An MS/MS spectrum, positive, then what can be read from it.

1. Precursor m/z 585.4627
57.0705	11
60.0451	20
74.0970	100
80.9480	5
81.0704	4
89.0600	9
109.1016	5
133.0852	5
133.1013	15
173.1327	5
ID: Low-mass fragments fit 173.1327 C13H17+, 133.1013 C10H13+, 109.1016 C8H13+, 89.0600 C4H9O2+. No confident formula. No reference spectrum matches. tR 9.0 min.

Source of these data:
Source given for the study: environmental samples
Acquired on: Q Exactive HF
Preparation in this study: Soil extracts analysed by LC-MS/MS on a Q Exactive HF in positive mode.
Material: forest soil
Setting: forest
Method: positive mode LC-MS/MS, Q Exactive HF
Title: Tuebingen Forest Soil Meta-Metabolome
Repository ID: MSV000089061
